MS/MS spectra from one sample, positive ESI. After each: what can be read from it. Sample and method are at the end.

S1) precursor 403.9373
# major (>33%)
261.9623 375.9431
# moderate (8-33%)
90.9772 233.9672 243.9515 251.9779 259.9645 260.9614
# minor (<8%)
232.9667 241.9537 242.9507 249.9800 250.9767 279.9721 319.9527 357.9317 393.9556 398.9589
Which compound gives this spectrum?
Reads as inorganic or metal-containing ion. Confidence 0.80. It comes off at 55 s.

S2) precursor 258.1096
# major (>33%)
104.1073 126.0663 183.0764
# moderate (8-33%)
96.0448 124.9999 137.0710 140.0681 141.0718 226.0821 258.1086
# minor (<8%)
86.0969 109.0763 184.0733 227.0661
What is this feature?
Ion formula probably C8H21NO6P+. It comes off at 70 s.

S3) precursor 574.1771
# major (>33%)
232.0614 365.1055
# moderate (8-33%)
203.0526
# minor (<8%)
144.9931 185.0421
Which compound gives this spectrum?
No confident formula. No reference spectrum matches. It comes off at 80 s.

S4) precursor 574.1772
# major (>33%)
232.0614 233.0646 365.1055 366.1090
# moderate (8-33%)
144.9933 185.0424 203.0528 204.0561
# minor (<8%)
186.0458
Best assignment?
Candidate ion formulas, none certain: C32H27F3N3O2S+, score 0.50. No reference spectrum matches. It comes off at 88 s.

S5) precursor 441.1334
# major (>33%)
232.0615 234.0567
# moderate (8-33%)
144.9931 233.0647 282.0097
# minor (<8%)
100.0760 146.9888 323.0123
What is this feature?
Ion formula probably C14H30N2NaO8S2+. Likely class: Oxazinanes. Confidence 0.86. It comes off at 90 s.
Assigned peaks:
- 144.9931 = C3H6NaO3S+
- 100.0760 = C5H10NO+

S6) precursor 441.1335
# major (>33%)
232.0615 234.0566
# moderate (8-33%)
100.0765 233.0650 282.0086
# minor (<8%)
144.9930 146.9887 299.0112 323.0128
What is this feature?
Ion formula probably C14H30N2NaO8S2+. Confidence 0.86. It comes off at 91 s.
Assigned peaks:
- 282.0086 = C6H13NNaO6S2+ loss of C8H17NO2
- 144.9930 = C3H6NaO3S+
- 100.0765 = C5H10NO+

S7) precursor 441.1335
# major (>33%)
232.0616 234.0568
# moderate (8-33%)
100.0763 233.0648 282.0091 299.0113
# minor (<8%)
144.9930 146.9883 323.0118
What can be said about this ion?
Ion formula probably C14H30N2NaO8S2+. Confidence 0.86. It comes off at 92 s.
Assigned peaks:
- 282.0091 = C6H13NNaO6S2+ loss of C8H17NO2
- 144.9930 = C3H6NaO3S+
- 100.0763 = C5H10NO+

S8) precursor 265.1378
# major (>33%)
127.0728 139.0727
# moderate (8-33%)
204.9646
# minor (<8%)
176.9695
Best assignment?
[M+H]+ of C7H12N12; a weak lead is Nc1nc(N)nc(NCNc2nc(N)nc(N)n2)n1 or something close to it. Confidence 0.51. It comes off at 98 s.
Chance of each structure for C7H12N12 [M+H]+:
- Nc1nc(N)nc(NCNc2nc(N)nc(N)n2)n1 (0.42)
- something else (0.58)

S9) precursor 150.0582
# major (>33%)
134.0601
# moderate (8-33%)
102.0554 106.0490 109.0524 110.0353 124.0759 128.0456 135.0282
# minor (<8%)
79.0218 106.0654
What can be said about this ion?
Ion formula probably C5H12NO2S+. Much of the strong signal is not assigned to this ion. It comes off at 98 s.

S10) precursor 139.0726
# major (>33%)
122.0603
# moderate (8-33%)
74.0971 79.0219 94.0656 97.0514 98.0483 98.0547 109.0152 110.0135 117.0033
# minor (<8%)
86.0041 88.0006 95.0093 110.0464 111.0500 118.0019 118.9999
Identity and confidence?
Ion formula probably C4H7N6+. Possibly formed in the source. Much of the strong signal is not assigned to this ion. It comes off at 100 s.

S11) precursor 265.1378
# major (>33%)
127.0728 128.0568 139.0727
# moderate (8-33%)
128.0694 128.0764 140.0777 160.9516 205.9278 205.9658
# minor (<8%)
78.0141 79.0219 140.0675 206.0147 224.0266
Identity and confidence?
Tentatively Nc1nc(N)nc(NCNc2nc(N)nc(N)n2)n1 (C7H12N12, [M+H]+). Confidence 0.62. It comes off at 102 s.
Chance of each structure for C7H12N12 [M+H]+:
- Nc1nc(N)nc(NCNc2nc(N)nc(N)n2)n1 (0.62)
- something else (0.38)

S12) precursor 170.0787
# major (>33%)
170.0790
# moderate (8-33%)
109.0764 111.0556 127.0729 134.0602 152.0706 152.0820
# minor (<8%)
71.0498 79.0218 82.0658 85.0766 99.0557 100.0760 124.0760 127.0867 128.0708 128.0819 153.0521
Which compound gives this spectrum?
The ion is C4H8N7O+. A better scan would help confirm this. It comes off at 105 s.

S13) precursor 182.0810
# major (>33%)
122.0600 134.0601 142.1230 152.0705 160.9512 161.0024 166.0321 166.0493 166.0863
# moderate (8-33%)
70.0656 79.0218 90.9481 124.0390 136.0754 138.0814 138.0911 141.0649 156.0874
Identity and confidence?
Likely formula C9H11NO3 ([M+H]+, ion C9H12NO3+). Confidence 0.83. It comes off at 112 s.
Assigned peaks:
- 166.0493 = C8H8NO3+ loss of CH4
- 152.0705 = C8H10NO2+ loss of CH2O
- 138.0911 = C8H12NO+ loss of CO2
- 136.0754 = C8H10NO+ loss of CH2O2
- 134.0601 = C8H8NO+ loss of CH4O2
- 124.0390 = C6H6NO2+ loss of C3H6O
- 122.0600 = C7H8NO+ loss of C2H4O2
- 70.0656 = C4H8N+ loss of C5H4O3

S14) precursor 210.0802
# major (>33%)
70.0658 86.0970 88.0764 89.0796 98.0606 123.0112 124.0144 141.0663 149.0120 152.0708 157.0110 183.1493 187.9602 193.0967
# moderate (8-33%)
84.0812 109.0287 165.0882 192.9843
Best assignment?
Ion formula probably C7H16NO4S+. A better scan would help confirm this. Much of the strong signal is not assigned to this ion. It comes off at 117 s.

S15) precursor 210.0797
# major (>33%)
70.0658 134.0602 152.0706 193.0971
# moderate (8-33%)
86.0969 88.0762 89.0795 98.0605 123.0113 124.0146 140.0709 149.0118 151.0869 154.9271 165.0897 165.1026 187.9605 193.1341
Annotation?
Ion formula probably C7H16NO4S+. A better scan would help confirm this. Much of the strong signal is not assigned to this ion. It comes off at 128 s.

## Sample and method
Instrument: Q Exactive
Medium: MYM
Run type: medium control
Extract: methanol
Dataset: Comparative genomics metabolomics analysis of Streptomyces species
